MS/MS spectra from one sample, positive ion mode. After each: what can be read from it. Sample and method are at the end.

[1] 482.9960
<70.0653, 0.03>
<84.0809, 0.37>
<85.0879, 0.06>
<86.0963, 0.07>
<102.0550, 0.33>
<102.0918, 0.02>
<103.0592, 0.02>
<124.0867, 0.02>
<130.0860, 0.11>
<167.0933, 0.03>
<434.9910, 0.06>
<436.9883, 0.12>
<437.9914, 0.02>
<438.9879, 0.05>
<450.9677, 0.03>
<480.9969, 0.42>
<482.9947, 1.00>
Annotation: Losses from the precursor: CH4S to 434.9910. Small ions: 130.0860 C6H12NO2+, 102.0550 C4H8NO2+, 86.0963 C5H12N+, 84.0809 C5H10N+, 70.0653 C4H8N+. Elutes at 5.6 min.

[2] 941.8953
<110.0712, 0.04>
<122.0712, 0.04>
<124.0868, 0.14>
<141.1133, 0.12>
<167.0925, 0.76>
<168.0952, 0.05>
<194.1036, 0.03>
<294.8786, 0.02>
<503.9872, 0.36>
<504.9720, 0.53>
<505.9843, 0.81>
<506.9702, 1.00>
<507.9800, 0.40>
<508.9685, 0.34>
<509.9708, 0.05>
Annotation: Small ions: 141.1133 C6H13N4+, 124.0868 C6H10N3+. Elutes at 5.6 min.

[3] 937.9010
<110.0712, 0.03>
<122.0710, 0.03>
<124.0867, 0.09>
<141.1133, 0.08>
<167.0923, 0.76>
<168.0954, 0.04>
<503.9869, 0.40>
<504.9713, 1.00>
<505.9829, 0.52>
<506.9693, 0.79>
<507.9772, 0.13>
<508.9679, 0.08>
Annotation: Small ions: 141.1133 C6H13N4+, 124.0867 C6H10N3+. Elutes at 5.7 min.

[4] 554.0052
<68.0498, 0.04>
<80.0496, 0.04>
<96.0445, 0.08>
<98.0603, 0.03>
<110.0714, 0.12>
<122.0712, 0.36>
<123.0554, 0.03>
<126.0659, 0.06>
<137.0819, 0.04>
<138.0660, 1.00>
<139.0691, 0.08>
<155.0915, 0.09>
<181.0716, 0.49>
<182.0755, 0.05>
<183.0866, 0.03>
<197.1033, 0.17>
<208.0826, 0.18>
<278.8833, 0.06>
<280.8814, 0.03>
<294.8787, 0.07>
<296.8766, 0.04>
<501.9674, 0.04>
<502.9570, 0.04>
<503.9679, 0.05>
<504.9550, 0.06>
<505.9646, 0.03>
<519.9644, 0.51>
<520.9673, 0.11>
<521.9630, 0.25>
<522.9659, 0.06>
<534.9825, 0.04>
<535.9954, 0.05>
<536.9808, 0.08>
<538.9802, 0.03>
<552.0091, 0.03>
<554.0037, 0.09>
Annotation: Small ions: 138.0660 C6H8N3O+, 126.0659 C5H8N3O+, 122.0712 C6H8N3+, 110.0714 C5H8N3+, 96.0445 C5H6NO+. Elutes at 5.7 min.

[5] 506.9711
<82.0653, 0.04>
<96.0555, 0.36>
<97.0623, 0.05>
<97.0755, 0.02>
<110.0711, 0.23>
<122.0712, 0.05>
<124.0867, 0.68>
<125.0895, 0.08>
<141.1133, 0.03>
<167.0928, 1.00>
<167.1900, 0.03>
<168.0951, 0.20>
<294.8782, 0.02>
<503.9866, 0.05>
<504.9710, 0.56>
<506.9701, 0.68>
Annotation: Small ions: 124.0867 C6H10N3+, 122.0712 C6H8N3+, 110.0711 C5H8N3+, 96.0555 C4H6N3+. Elutes at 5.7 min.

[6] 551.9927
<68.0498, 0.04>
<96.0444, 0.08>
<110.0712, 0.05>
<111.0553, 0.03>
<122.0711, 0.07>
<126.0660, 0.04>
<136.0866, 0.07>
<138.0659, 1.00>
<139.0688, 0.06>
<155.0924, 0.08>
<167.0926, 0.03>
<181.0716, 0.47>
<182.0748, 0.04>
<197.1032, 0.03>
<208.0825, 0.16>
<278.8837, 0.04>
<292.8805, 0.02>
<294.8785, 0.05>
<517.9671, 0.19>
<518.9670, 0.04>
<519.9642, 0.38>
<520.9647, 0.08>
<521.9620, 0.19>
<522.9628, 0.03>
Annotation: Losses from the precursor: CH4O to 519.9642. Small ions: 155.0924 C6H11N4O+, 138.0659 C6H8N3O+, 136.0866 C7H10N3+, 122.0711 C6H8N3+, 110.0712 C5H8N3+, 96.0444 C5H6NO+. Elutes at 5.7 min.

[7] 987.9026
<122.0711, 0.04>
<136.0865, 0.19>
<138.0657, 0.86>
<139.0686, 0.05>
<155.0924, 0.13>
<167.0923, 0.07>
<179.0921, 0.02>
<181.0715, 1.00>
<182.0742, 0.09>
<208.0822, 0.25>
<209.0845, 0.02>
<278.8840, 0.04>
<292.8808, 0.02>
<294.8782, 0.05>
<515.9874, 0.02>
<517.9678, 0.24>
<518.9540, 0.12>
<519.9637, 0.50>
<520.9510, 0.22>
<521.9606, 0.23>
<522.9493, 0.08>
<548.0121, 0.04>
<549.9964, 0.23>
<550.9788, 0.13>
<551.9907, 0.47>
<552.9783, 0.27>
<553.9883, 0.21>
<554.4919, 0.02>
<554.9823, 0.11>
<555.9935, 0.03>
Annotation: Small ions: 155.0924 C6H11N4O+, 138.0657 C6H8N3O+, 136.0865 C7H10N3+. Elutes at 5.8 min.

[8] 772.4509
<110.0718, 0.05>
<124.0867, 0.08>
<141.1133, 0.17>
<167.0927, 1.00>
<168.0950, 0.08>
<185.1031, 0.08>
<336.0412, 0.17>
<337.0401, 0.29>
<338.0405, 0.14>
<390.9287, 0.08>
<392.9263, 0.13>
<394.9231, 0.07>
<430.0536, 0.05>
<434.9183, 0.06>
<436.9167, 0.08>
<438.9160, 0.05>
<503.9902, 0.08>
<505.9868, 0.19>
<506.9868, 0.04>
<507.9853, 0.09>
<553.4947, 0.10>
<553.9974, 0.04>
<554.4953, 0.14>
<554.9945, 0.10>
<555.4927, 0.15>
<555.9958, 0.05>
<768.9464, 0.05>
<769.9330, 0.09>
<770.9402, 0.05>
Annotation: Small ions: 141.1133 C6H13N4+, 124.0867 C6H10N3+. Elutes at 5.8 min.

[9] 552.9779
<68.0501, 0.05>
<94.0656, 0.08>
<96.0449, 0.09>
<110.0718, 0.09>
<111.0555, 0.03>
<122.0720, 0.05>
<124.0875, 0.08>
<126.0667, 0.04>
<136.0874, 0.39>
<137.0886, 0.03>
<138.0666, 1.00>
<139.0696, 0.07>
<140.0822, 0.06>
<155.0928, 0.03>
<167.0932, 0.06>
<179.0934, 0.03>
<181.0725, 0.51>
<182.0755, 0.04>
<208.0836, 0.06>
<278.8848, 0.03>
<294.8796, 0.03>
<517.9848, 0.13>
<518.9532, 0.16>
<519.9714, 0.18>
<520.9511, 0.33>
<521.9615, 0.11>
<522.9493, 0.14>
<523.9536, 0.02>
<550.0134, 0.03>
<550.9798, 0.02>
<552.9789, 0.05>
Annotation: Losses from the precursor: CH4O to 520.9511. Small ions: 94.0656 C6H8N+. Elutes at 5.8 min.

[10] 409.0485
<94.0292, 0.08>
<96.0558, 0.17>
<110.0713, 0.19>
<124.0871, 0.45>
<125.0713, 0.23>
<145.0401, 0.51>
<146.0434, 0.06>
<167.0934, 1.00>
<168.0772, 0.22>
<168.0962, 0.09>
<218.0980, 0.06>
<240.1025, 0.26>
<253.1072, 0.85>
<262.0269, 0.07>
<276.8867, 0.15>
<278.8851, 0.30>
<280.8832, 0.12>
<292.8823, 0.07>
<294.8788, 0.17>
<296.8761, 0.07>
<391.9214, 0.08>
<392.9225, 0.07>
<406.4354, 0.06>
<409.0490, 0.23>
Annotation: Small ions: 125.0713 C6H9N2O+, 124.0871 C6H10N3+, 110.0713 C5H8N3+, 96.0558 C4H6N3+, 94.0292 C5H4NO+. Elutes at 5.9 min.

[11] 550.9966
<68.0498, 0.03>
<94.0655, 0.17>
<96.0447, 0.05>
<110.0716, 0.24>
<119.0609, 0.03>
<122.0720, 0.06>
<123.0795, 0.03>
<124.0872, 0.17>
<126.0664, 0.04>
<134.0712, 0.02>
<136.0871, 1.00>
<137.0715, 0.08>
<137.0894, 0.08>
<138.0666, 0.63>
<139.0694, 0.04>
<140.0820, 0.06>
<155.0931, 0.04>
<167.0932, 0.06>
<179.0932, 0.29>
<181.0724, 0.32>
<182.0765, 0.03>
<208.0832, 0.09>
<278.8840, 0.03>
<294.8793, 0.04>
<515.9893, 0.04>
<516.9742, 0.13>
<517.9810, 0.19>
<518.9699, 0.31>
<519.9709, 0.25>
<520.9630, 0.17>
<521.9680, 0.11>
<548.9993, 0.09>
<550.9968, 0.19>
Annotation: Losses from the precursor: CH4O to 518.9699. Small ions: 140.0820 C6H10N3O+, 94.0655 C6H8N+. Elutes at 5.9 min.

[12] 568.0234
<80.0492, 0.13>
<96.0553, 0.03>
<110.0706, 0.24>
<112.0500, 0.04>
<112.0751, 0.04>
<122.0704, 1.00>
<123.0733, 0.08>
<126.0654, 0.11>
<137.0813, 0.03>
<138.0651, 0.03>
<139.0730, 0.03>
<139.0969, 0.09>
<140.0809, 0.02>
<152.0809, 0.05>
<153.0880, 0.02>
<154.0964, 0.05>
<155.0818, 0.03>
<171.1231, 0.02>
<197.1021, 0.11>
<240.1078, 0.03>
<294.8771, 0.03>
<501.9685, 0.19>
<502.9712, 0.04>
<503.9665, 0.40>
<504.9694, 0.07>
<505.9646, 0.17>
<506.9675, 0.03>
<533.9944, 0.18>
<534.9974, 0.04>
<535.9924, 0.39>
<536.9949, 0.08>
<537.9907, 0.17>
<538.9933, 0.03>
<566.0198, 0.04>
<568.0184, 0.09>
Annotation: Small ions: 126.0654 C5H8N3O+, 122.0704 C6H8N3+, 110.0706 C5H8N3+, 80.0492 C5H6N+. Elutes at 5.9 min.

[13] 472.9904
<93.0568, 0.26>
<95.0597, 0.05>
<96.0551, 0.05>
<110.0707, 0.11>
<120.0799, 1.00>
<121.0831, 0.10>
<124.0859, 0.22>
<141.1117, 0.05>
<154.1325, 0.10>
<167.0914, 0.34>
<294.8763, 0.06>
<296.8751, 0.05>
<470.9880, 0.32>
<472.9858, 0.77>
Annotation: Small ions: 120.0799 C8H10N+, 110.0707 C5H8N3+. Elutes at 5.9 min.

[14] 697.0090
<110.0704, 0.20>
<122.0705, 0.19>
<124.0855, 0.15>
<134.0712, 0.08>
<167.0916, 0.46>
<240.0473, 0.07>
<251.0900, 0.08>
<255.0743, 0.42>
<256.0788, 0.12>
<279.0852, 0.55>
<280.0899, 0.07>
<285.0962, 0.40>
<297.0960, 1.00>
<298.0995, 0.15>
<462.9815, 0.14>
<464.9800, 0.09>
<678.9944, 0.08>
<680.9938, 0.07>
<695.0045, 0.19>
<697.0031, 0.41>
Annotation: Small ions: 134.0712 C7H8N3+, 122.0705 C6H8N3+. Elutes at 5.9 min.

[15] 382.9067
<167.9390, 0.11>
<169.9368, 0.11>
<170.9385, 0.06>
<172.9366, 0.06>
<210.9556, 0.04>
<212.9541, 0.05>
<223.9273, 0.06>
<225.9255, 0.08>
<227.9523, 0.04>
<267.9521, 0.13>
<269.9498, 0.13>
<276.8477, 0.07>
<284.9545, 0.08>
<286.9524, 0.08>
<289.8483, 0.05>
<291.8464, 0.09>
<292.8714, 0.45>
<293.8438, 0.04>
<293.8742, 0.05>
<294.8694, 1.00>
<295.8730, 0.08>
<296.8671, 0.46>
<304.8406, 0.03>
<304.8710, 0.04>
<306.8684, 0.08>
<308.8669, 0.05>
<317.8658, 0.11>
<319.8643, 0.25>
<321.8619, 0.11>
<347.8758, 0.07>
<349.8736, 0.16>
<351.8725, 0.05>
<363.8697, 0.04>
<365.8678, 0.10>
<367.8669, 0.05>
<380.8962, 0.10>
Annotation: Likely inorganic or metal-containing ion. Elutes at 6.0 min.

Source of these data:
Sample origin: Suberea (sponge)
Preparation in this study: Freeze-dried sponge tissue extracted in dichloromethane-methanol 1:1, resuspended in methanol; C18 reversed-phase UPLC, Bruker ImpactII Qq-TOF, positive ESI, data-dependent MS/MS.
Setting: Solomon Islands
Material: frozen sponge tissue
Extract: dichloromethane-methanol (1:1)
Method: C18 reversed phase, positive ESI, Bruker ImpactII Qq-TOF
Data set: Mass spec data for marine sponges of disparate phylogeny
